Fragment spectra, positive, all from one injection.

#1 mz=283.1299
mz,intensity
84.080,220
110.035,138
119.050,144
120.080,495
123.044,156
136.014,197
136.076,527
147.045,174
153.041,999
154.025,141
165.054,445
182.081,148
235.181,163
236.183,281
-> Tentative composition C13H19N2O5+. Likely class: Carboxylic acids and derivatives. Confidence 0.80. RT 38 s.
Peak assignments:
- 84.080: C5H10N+
- 119.050: C8H7O+
- 120.080: C8H10N+
- 123.044: C7H7O2+
- 136.076: C8H10NO+
- 147.045: C9H7O2+
- 165.054: C9H9O3+
- 182.081: C9H12NO3+

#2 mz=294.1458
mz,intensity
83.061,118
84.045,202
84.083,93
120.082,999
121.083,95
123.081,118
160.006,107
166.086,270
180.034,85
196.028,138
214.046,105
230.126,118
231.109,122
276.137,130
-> Likely Gln-Phe, NC(=O)CCC(N)C(=O)NC(Cc1ccccc1)C(=O)O or a close isomer (C14H19N3O4, [M+H]+). Likely class: Carboxylic acids and derivatives. Confidence 0.71. RT 82 s.
Chance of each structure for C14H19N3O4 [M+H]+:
- Gln-Phe, NC(=O)CCC(N)C(=O)NC(Cc1ccccc1)C(=O)O, p=0.71
- other, p=0.29
Peak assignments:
- 83.061: C4H7N2+
- 84.045: C4H6NO+
- 120.082: C8H10N+
- 123.081: C8H11O+
- 166.086: C9H12NO2+
- 276.137: C14H18N3O3+ loss of H2O

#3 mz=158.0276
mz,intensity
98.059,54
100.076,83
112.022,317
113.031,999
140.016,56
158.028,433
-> Likely Cc1ncsc1CC(=O)O (C6H7NO2S, [M+H]+). Confidence 0.74. RT 47 s.
Chance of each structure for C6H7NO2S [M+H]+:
- Cc1ncsc1CC(=O)O, p=0.74
- other, p=0.26
Peak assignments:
- 98.059: C5H8NO+ loss of COS
- 112.022: C5H6NS+ loss of CH2O2
- 140.016: C6H6NOS+ loss of H2O
- 158.028: C6H8NO2S+ precursor

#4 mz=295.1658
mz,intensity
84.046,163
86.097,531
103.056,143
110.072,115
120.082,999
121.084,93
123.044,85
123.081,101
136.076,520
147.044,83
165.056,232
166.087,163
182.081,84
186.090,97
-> Tentatively H-Leu-Tyr-OH, CC(C)CC(N)C(=O)NC(Cc1ccc(O)cc1)C(=O)O or a related isomer (C15H22N2O4, [M+H]+). Likely class: Carboxylic acids and derivatives. Confidence 0.64. RT 135 s.
Chance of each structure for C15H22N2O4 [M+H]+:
- H-Leu-Tyr-OH, CC(C)CC(N)C(=O)NC(Cc1ccc(O)cc1)C(=O)O, p=0.08
- 2-(6-aminohexanoylamino)-3-(4-hydroxyphenyl)propanoic acid, NCCCCCC(=O)NC(Cc1ccc(O)cc1)C(=O)O, p=0.03
- other, p=0.89
Peak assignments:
- 84.046: C4H6NO+
- 86.097: C5H12N+
- 120.082: C8H10N+
- 123.044: C7H7O2+
- 123.081: C8H11O+
- 136.076: C8H10NO+
- 147.044: C9H7O2+
- 165.056: C9H9O3+
- 166.087: C9H12NO2+
- 182.081: C9H12NO3+

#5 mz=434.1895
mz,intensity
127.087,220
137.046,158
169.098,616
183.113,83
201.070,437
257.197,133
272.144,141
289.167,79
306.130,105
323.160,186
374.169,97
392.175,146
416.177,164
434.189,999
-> Ion C17H32N5O4S2+, likely [M+H]+ of C17H31N5O4S2; structure open. Likely class: Carboxylic acids and derivatives. Confidence 0.84. RT 33 s.
Peak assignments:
- 127.087: C6H11N2O+
- 169.098: C8H13N2O2+
- 183.113: C9H15N2O2+
- 257.197: C12H25N4O2+
- 272.144: C12H22N3O2S+
- 323.160: C12H27N4O2S2+
- 374.169: C15H28N5O2S2+ loss of C2H4O2
- 434.189: C17H32N5O4S2+ precursor

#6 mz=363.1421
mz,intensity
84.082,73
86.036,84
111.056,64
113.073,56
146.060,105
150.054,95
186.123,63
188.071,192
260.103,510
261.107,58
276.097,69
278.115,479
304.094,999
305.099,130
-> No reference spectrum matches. Candidate ion formulas, none certain: C15H19N6O5+ (93% of fragment height). Low-mass fragments fit 111.056 C5H7N2O+, 84.082 C5H10N+. RT 85 s.

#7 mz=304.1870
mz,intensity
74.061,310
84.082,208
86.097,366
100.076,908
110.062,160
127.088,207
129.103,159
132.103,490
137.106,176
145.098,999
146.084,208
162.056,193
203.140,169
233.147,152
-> Ion C13H26N3O5+, likely [M+H]+ of C13H25N3O5; structure open. This scan alone may not settle the call. Confidence 0.75. RT 102 s.
Peak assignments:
- 74.061: C3H8NO+
- 84.082: C5H10N+
- 86.097: C5H12N+
- 100.076: C5H10NO+
- 110.062: C6H8NO+
- 127.088: C6H11N2O+
- 129.103: C6H13N2O+
- 132.103: C6H14NO2+
- 145.098: C6H13N2O2+
- 146.084: C9H10N2+•
- 162.056: C9H8NO2+
- 203.140: C9H19N2O3+

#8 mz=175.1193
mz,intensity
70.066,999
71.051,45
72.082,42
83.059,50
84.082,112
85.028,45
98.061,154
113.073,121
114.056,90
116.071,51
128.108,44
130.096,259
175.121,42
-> Likely Arginine, NC(N)=NCCCC(N)C(=O)O (C6H14N4O2, [M+H]+). Likely class: Carboxylic acids and derivatives. Confidence 0.81. RT 16 s.
Chance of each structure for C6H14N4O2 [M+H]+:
- Arginine, NC(N)=NCCCC(N)C(=O)O, p=0.81
- other, p=0.19
Peak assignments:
- 70.066: C4H8N+
- 84.082: C5H10N+ loss of CH5N3O2
- 85.028: C4H5O2+ loss of C2H10N4
- 98.061: C5H8NO+ loss of CH7N3O
- 113.073: C5H9N2O+ loss of CH6N2O
- 114.056: C5H8NO2+ loss of CH7N3
- 116.071: C5H10NO2+ from *CCCC(N)C(=O)O
- 175.121: C6H15N4O2+ precursor

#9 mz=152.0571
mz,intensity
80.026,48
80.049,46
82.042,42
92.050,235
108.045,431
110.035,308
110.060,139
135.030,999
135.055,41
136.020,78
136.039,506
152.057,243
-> Ion formula C5H6N5O+; adduct and structure open. This scan alone may not settle the call. Confidence 0.98. RT 28 s.
Peak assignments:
- 80.026: C3H2N3+ loss of C2H4N2O
- 110.035: C4H4N3O+ loss of CH2N2
- 110.060: C4H6N4+•
- 135.030: C5H3N4O+ loss of NH3
- 136.039: C5H4N4O+•
- 152.057: C5H6N5O+ precursor

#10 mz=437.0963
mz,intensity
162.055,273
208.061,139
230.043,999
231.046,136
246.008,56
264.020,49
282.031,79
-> Tentative composition C20H18N2NaO8+. Confidence 0.87. RT 141 s.
Peak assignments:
- 162.055: C9H8NO2+
- 208.061: C10H10NO4+
- 230.043: C10H9NNaO4+

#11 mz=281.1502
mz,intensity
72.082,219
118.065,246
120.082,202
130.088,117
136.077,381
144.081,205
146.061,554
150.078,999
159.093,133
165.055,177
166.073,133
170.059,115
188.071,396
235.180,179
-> Ion C14H21N2O4+, likely [M+H]+ of C14H20N2O4; structure open. This scan alone may not settle the call. Confidence 0.71. RT 51 s.
Peak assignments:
- 72.082: C4H10N+
- 118.065: C8H8N+
- 120.082: C8H10N+
- 136.077: C8H10NO+
- 144.081: C10H10N+
- 146.061: C9H8NO+
- 150.078: C5H12NO4+
- 159.093: C10H11N2+
- 165.055: C9H9O3+
- 170.059: C8H10O4+•
- 188.071: C11H10NO2+ loss of C3H11NO2

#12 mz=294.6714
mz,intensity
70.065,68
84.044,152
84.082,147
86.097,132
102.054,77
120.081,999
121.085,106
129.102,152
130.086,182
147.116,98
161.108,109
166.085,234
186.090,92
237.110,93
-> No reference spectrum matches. No formula scored well. Low-mass fragments fit 86.097 C5H12N+, 84.082 C5H10N+, 70.065 C4H8N+. RT 95 s.

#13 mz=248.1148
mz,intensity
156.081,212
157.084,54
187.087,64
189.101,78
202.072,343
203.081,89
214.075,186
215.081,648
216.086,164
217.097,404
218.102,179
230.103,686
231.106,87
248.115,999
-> Ion C11H14N5O2+, likely [M+H]+ of C11H13N5O2; structure open. Confidence 0.83. RT 127 s.
Chance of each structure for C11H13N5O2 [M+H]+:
- CC(CO)c1cn2c3nc[nH]c3c(=O)n(C)c2n1 (in silico), p=0.14
- other, p=0.86
Peak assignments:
- 189.101: C9H11N5+•
- 202.072: C9H8N5O+ loss of C2H6O
- 203.081: C9H9N5O+•
- 214.075: C10H8N5O+ loss of CH6O
- 215.081: C10H9N5O+•
- 217.097: C10H11N5O+•
- 230.103: C11H12N5O+ loss of H2O
- 248.115: C11H14N5O2+ precursor

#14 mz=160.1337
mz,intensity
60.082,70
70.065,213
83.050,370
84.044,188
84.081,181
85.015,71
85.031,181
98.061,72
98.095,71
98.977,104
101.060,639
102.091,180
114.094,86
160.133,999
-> Likely (2-hydroxy-4-oxopentyl)-trimethylazanium, CC(=O)CC(O)C[N+](C)(C)C (C8H18NO2, [M]+). Confidence 0.79. RT 17 s.
Chance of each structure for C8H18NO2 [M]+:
- (2-hydroxy-4-oxopentyl)-trimethylazanium, CC(=O)CC(O)C[N+](C)(C)C, p=0.79
- other, p=0.21
Peak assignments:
- 60.082: C3H10N+ protonated trimethylamine
- 70.065: C4H8N+ loss of C4H10O2
- 83.050: C5H7O+ loss of C3H11NO
- 84.044: C4H6NO+ loss of C4H12O
- 84.081: C5H10N+ loss of C3H8O2
- 98.061: C5H8NO+ loss of C3H10O
- 101.060: C5H9O2+ from *CC(O)CC(C)=O
- 102.091: C5H12NO+ loss of C3H6O
- 160.133: C8H18NO2+ precursor

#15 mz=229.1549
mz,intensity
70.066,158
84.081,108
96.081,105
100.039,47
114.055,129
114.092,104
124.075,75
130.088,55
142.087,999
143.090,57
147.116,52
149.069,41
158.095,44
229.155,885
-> [M]+ of C11H21N2O3; best candidate, uncertain: Tmap, CC(C(=O)N1CCCC1C(=O)[O-])[N+](C)(C)C. Confidence 0.64. RT 30 s.
Chance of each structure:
- Tmap, CC(C(=O)N1CCCC1C(=O)[O-])[N+](C)(C)C as [M]+, p=0.64
- C[N+](C)(C)CCC(=O)N1CCCC1C(=O)O as [M]+ (in silico), p=0.03
- other, p=0.33
Peak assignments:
- 70.066: C4H8N+
- 84.081: C5H10N+
- 96.081: C6H10N+
- 100.039: C4H6NO2+
- 114.055: C5H8NO2+
- 114.092: C6H12NO+
- 124.075: C7H10NO+
- 130.088: C6H12NO2+ loss of C5H9NO
- 142.087: C7H12NO2+ loss of C4H9NO
- 229.155: C11H21N2O3+ precursor

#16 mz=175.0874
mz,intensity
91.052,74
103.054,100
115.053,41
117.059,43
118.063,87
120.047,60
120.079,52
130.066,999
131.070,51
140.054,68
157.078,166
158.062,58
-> Tentative composition C10H11N2O+. Confidence 0.79. RT 72 s.
Chance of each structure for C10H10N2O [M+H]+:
- 2-amino-1-(1H-indol-3-yl)ethanone, NCC(=O)c1c[nH]c2ccccc12, p=0.17
- other, p=0.83
Peak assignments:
- 103.054: C8H7+ loss of C2H4N2O
- 130.066: C9H8N+ loss of CH3NO
- 157.078: C10H9N2+ loss of H2O
- 158.062: C10H8NO+ loss of NH3

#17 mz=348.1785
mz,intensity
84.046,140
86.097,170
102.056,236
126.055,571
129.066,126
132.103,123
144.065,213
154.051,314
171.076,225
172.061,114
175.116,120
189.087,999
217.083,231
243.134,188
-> Tentatively Ser-Glu-Ile, CCC(C)C(NC(=O)C(CCC(=O)O)NC(=O)C(N)CO)C(=O)O or a related isomer (C14H25N3O7, [M+H]+). Confidence 0.51. RT 81 s.
Chance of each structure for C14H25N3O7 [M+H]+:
- Ser-Glu-Leu, CC(C)CC(NC(=O)C(CCC(=O)O)NC(=O)C(N)CO)C(=O)O, p=0.12
- Ser-Glu-Ile, CCC(C)C(NC(=O)C(CCC(=O)O)NC(=O)C(N)CO)C(=O)O, p=0.10
- other, p=0.78
Peak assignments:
- 84.046: C4H6NO+
- 86.097: C5H12N+
- 102.056: C4H8NO2+
- 126.055: C6H8NO2+
- 129.066: C5H9N2O2+
- 132.103: C6H14NO2+
- 154.051: C7H8NO3+
- 172.061: C7H10NO4+
- 189.087: C7H13N2O4+
- 217.083: C8H13N2O5+
- 243.134: C11H19N2O4+

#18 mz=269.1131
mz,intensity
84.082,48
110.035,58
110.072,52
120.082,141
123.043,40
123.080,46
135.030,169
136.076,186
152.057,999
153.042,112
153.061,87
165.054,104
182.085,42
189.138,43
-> Tentative composition C12H17N2O5+. This scan alone may not settle the call. RT 34 s.

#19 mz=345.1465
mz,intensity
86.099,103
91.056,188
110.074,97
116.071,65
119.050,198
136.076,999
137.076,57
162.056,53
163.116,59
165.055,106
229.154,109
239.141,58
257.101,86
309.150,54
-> Tentatively Tyr-Tyr, NC(Cc1ccc(O)cc1)C(=O)NC(Cc1ccc(O)cc1)C(=O)O or a related isomer (C18H20N2O5, [M+H]+). Likely class: Carboxylic acids and derivatives. Confidence 0.65. RT 111 s.
Chance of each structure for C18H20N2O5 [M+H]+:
- Tyr-Tyr, NC(Cc1ccc(O)cc1)C(=O)NC(Cc1ccc(O)cc1)C(=O)O, p=0.65
- other, p=0.35
Peak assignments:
- 91.056: C7H7+
- 116.071: C5H10NO2+
- 119.050: C8H7O+
- 136.076: C8H10NO+
- 162.056: C9H8NO2+
- 165.055: C9H9O3+

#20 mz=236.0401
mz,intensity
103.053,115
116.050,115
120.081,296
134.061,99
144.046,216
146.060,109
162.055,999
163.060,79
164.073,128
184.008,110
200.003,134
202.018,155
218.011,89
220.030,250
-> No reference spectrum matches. Candidate ion formulas, none certain: C11H10NO3S+ (55% of fragment height). Low-mass fragments fit 116.050 C8H6N+. RT 142 s.

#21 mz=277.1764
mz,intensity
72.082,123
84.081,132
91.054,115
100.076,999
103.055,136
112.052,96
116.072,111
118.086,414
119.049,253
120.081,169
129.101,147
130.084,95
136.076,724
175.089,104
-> Ion C12H25N2O5+, likely [M+H]+ of C12H24N2O5; structure open. Likely class: Carboxylic acids and derivatives. This scan alone may not settle the call. Confidence 0.91. RT 73 s.
Peak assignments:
- 72.082: C4H10N+
- 84.081: C5H10N+
- 91.054: C7H7+
- 100.076: C5H10NO+
- 103.055: C8H7+
- 116.072: C5H10NO2+
- 118.086: C5H12NO2+
- 119.049: C8H7O+
- 120.081: C8H10N+
- 136.076: C8H10NO+

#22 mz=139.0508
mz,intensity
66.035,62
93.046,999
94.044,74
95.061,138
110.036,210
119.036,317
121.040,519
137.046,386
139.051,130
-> Likely Urocanic acid, O=C(O)C=Cc1cnc[nH]1 (C6H6N2O2, [M+H]+). Likely class: Azoles. Confidence 0.83. RT 20 s.
Chance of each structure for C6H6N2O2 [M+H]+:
- Urocanic acid, O=C(O)C=Cc1cnc[nH]1, p=0.83
- 2-(1H-pyrimidin-6-ylidene)acetic acid, O=C(O)C=C1C=CN=CN1, p=0.06
- other, p=0.11
Peak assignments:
- 66.035: C4H4N+ loss of C2H3NO2
- 93.046: C5H5N2+ loss of CH2O2
- 95.061: C5H7N2+ loss of CO2
- 121.040: C6H5N2O+ loss of H2O

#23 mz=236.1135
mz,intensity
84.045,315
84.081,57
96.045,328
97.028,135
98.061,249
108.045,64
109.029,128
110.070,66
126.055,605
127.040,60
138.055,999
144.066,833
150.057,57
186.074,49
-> [M+H]+ of C9H17NO6; best candidate, uncertain: Methyl 2-acetamido-2-deoxy-glucopyranoside, COC1OC(CO)C(O)C(O)C1NC(C)=O. Likely class: Organooxygen compounds. Confidence 0.53. RT 21 s.
Chance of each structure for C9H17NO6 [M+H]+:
- Methyl 2-acetamido-2-deoxy-glucopyranoside, COC1OC(CO)C(O)C(O)C1NC(C)=O, p=0.53
- COC1C(O)C(CO)OC(O)C1NC(C)=O, p=0.12
- other, p=0.35
Peak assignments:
- 84.045: C4H6NO+
- 84.081: C5H10N+
- 96.045: C5H6NO+
- 97.028: C5H5O2+
- 98.061: C5H8NO+
- 108.045: C6H6NO+
- 109.029: C6H5O2+
- 126.055: C6H8NO2+
- 127.040: C6H7O3+
- 138.055: C7H8NO2+ loss of C2H10O4
- 144.066: C6H10NO3+ loss of C3H8O3
- 150.057: C8H8NO2+ loss of CH10O4

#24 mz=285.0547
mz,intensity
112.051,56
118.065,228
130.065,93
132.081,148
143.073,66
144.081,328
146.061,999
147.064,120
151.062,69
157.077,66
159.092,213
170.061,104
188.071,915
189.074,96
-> Likely 3-(1H-indol-3-yl)-2-(sulfoamino)propanoic acid, O=C(O)C(Cc1c[nH]c2ccccc12)NS(=O)(=O)O (C11H12N2O5S, [M+H]+). Confidence 0.73. RT 45 s.
Chance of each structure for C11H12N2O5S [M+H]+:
- 3-(1H-indol-3-yl)-2-(sulfoamino)propanoic acid, O=C(O)C(Cc1c[nH]c2ccccc12)NS(=O)(=O)O, p=0.73
- other, p=0.27
Peak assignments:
- 118.065: C8H8N+ from *c1c[nH]c2ccccc12
- 130.065: C9H8N+ indolylmethyl (quinolinium)
- 132.081: C9H10N+ from *Cc1c[nH]c2ccccc12
- 144.081: C10H10N+
- 146.061: C9H8NO+
- 157.077: C10H9N2+
- 159.092: C10H11N2+ tryptophan immonium
- 188.071: C11H10NO2+ from *C(Cc1c[nH]c2ccccc12)C(=O)O

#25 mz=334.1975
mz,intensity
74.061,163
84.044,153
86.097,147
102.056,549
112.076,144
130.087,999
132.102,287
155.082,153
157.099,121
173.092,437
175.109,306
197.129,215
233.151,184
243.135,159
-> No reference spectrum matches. Candidate ion formulas, none certain: C14H28N3O6+ (91% of fragment height). Neutral losses: C3H9NO2 to 243.135. Low-mass fragments fit 102.056 C4H8NO2+, 86.097 C5H12N+, 84.044 C4H6NO+, 74.061 C3H8NO+. Commonly read as 84.044 (glutamate or glutamine fragment), though other structures fit. RT 116 s.

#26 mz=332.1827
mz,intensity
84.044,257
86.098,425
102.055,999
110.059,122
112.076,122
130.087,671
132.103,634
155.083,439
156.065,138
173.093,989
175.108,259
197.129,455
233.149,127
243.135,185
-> Ion C14H26N3O6+, likely [M+H]+ of C14H25N3O6; structure open. Confidence 0.83. RT 108 s.
Peak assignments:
- 84.044: C4H6NO+
- 86.098: C5H12N+
- 102.055: C4H8NO2+
- 110.059: C6H8NO+
- 112.076: C6H10NO+
- 130.087: C6H12NO2+
- 132.103: C6H14NO2+
- 155.083: C7H11N2O2+
- 173.093: C7H13N2O3+
- 175.108: C7H15N2O3+
- 197.129: C10H17N2O2+
- 233.149: C10H21N2O4+ loss of C4H5NO2
- 243.135: C11H19N2O4+ loss of C3H7NO2

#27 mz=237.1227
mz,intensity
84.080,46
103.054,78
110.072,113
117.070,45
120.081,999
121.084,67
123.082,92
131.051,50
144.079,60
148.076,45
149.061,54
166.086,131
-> Tentative composition C12H17N2O3+. This scan alone may not settle the call. Confidence 0.71. RT 77 s.
Chance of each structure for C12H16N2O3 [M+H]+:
- Ala-phe, CC(N)C(=O)NC(Cc1ccccc1)C(=O)O, p=0.11
- other, p=0.89
Peak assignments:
- 84.080: C5H10N+
- 103.054: C8H7+
- 117.070: C9H9+
- 120.081: C8H10N+
- 123.082: C8H11O+
- 148.076: C9H10NO+ loss of C3H7NO2
- 149.061: C9H9O2+ loss of C3H8N2O
- 166.086: C9H12NO2+ loss of C3H5NO

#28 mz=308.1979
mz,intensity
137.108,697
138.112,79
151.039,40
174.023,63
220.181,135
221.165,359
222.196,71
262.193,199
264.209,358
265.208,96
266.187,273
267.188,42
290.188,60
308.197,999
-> Ion C16H26N3O3+, likely [M+H]+ of C16H25N3O3; structure open. Likely class: Carboxylic acids and derivatives. This scan alone may not settle the call. Confidence 0.75. RT 121 s.
Peak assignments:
- 137.108: C8H13N2+
- 220.181: C13H22N3+ loss of C3H4O3
- 221.165: C13H21N2O+ loss of C3H5NO2
- 222.196: C13H24N3+ loss of C3H2O3
- 262.193: C15H24N3O+ loss of CH2O2
- 264.209: C15H26N3O+ loss of CO2
- 266.187: C14H24N3O2+ loss of C2H2O
- 290.188: C16H24N3O2+ loss of H2O
- 308.197: C16H26N3O3+ precursor

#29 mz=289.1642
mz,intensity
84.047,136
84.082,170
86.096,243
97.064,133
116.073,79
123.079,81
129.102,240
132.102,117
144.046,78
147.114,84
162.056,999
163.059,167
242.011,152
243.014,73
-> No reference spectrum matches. No formula scored well. Low-mass fragments fit 84.082 C5H10N+. Commonly read as 84.082 (lysine or pipecolate immonium), though other structures fit. RT 83 s.

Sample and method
Species: Mus musculus
Acquired on: maXis
Preparation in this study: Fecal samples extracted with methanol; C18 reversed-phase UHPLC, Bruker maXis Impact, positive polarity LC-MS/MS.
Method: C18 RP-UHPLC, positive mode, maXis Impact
Extract: methanol
Material: feces
Study: SEED Mouse Fecal
